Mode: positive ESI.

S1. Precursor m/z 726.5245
100.110 (29) [C6H14N+],
142.085 (7) [C7H12NO2+],
185.165 (6) [C10H21N2O+],
196.133 (15) [C11H18NO2+],
210.149 (13) [C12H20NO2+],
213.160 (12),
227.176 (14),
326.243 (39),
327.247 (8),
340.259 (100),
341.263 (17),
453.343 (61),
454.347 (19),
566.428 (20)
Annotation: Likely formula C40H67N7O5 ([M+H]+, ion C40H68N7O5+). Estimated probability 0.74. RT = 483 s

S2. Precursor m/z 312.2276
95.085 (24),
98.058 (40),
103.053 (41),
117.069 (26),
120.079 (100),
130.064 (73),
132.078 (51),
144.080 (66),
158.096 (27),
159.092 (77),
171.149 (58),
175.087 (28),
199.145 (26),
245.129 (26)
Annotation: No confident match or formula. RT = 470 s

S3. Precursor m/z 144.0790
100.931 (11),
102.045 (12),
115.053 (85) [C9H7+ (CH3N lost)],
116.055 (11),
117.055 (42),
118.066 (20),
121.035 (9),
126.043 (12),
127.056 (10),
128.047 (22) [C9H6N+ (CH4 lost)],
128.060 (17),
140.048 (9),
142.066 (13),
144.078 (100) [C10H10N+ precursor]
Annotation: The ion is C10H10N+. Likely class: Indoles and derivatives. This scan alone may not settle the call. Estimated probability 0.98. RT = 469 s

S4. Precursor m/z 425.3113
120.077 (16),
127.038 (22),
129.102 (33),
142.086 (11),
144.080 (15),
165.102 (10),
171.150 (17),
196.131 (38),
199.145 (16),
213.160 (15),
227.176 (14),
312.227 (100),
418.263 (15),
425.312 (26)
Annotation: Low-mass fragments fit 142.086 C7H12NO2+. Formula candidates: C22H41N4O4+ 0.09. RT = 472 s

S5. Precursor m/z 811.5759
142.085 (3),
185.165 (5) [C10H21N2O+],
196.133 (9) [C11H18NO2+],
213.159 (12),
227.175 (3),
326.243 (100),
327.247 (17),
328.249 (2),
439.327 (72),
440.331 (18),
441.334 (3),
651.480 (8),
652.483 (3)
Annotation: [M+H]+ of C44H74N8O6; a weak lead is CNC(C(=O)NC(C(=O)N(C)C(C(=O)N(C)C(C(=O)N(C)C(C(=O)NC(C(=O)NCCc1c[nH]c2ccccc12)C(C)C)C(C)C)C(C)C)C(C)C)C(C)C)C(C)C or something close to it. Likely class: Carboxylic acids and derivatives. Estimated probability 0.50. RT = 475 s.
Possible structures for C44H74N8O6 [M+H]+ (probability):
CNC(C(=O)NC(C(=O)N(C)C(C(=O)N(C)C(C(=O)N(C)C(C(=O)NC(C(=O)NCCc1c[nH]c2ccccc12)C(C)C)C(C)C)C(C)C)C(C)C)C(C)C)C(C)C 35%
other 65%

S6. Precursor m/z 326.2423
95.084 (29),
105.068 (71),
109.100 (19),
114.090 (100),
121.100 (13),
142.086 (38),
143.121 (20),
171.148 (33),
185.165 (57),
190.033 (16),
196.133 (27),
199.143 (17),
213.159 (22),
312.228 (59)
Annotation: Formula candidates: C17H32N3O3+ 0.31. RT = 468 s

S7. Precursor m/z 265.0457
99.012 (36),
100.020 (100) [C4H6NS+ (C8H7NOS lost)],
102.965 (11) [C3H3S2+ (C9H10N2O lost)],
112.020 (69) [C5H6NS+ (C7H7NOS lost)],
113.025 (8),
120.043 (57) [C7H6NO+ (C5H7NS2 lost)],
137.004 (56) [C7H5OS+ (C5H8N2S lost)],
146.008 (30) [C5H8NS2+ (C7H5NO lost)],
178.032 (50),
179.036 (10),
180.048 (73) [C9H10NOS+ (C3H3NS lost)],
190.032 (22),
191.037 (8),
265.046 (30) [C12H13N2OS2+ precursor]
Annotation: Likely formula C12H12N2OS2 ([M+H]+, ion C12H13N2OS2+). Estimated probability 0.88. RT = 474 s.
Possible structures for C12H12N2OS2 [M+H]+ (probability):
Oc1ccccc1C1=NC(C2N=CCS2)CS1 (in silico) 19%
other 81%

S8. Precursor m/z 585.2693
120.079 (100) [C8H10N+],
121.083 (7),
174.091 (5) [C11H12NO+],
202.086 (16) [C12H12NO2+],
219.112 (4),
237.123 (42),
238.126 (5),
267.149 (14) [C17H19N2O+],
295.144 (11),
303.149 (3),
321.160 (9),
349.154 (23),
350.158 (5),
384.191 (12)
Annotation: Best ion formula, uncertain: C33H37N4O6+. Estimated probability 0.69. RT = 482 s

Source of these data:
Source: Xenorhabdus
Mass spectrometer: impact
Preparation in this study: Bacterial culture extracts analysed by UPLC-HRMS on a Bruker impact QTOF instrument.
Project: Xenorhabdus Photorhabdus GoetheUni
